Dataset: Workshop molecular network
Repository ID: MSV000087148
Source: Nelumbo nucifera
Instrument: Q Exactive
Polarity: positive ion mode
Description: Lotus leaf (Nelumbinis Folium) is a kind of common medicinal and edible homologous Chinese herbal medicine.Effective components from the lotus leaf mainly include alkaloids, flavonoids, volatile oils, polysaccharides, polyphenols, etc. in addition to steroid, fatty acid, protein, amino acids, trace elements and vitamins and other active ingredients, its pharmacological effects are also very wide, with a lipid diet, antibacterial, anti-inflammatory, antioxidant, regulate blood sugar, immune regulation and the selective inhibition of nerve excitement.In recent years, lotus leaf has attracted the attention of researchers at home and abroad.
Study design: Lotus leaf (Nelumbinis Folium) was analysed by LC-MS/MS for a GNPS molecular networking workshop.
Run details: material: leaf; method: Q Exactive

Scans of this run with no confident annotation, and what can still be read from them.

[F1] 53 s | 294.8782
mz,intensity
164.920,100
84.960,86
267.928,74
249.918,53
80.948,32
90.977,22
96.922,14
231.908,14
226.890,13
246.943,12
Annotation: Likely inorganic or metal-containing ion. Confidence 0.80.

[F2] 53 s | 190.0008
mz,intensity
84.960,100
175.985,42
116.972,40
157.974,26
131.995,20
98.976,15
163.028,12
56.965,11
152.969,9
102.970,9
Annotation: Likely inorganic or metal-containing ion. Confidence 0.65.

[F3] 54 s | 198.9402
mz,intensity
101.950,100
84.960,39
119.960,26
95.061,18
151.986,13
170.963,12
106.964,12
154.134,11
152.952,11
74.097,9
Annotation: Likely inorganic or metal-containing ion. Confidence 0.80.

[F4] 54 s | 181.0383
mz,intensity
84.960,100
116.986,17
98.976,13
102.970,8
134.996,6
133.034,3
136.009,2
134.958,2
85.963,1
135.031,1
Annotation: Likely inorganic or metal-containing ion. Confidence 0.80.

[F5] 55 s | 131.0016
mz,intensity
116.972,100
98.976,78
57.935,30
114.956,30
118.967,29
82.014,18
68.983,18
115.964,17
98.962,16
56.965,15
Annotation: Likely inorganic or metal-containing ion. Confidence 0.80.

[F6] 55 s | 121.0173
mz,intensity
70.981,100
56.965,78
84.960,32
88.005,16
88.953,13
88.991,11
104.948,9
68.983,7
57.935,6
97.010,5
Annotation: Likely inorganic or metal-containing ion. Confidence 0.80.

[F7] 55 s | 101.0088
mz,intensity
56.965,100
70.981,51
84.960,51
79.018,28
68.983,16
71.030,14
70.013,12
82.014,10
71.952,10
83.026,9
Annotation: Losses from the precursor: CH4O to 68.983. No formula scored well. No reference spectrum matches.

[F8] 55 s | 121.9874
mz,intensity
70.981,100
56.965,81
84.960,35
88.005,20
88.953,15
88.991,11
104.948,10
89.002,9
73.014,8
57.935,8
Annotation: Likely inorganic or metal-containing ion. Confidence 0.80.

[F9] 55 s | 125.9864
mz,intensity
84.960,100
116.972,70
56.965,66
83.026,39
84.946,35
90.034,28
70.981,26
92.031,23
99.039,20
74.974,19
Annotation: Likely inorganic or metal-containing ion. Confidence 0.65.

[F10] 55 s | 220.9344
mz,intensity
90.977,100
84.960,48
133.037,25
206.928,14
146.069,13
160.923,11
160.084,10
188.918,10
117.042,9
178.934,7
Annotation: Likely inorganic or metal-containing ion. Confidence 0.65.

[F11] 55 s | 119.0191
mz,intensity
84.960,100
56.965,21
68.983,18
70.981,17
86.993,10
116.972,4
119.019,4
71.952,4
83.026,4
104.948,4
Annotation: Probably not a sample metabolite as such: magnesium adduct ion, MgC2H7O4+. Confidence 0.71.

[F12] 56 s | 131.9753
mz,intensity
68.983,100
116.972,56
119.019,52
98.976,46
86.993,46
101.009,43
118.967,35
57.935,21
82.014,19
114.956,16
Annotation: Likely inorganic or metal-containing ion. Confidence 0.65.

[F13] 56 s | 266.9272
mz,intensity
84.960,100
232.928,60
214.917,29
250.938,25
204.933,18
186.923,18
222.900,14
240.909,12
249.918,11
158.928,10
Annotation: Likely inorganic or metal-containing ion. Confidence 0.65.

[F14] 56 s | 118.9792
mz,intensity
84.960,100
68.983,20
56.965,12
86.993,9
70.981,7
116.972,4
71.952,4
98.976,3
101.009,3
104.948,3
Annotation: Likely inorganic or metal-containing ion. Confidence 0.80.

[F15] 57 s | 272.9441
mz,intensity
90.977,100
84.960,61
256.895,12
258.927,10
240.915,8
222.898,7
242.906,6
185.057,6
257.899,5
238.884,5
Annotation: Likely inorganic or metal-containing ion. A better scan would help confirm this. Confidence 0.78.
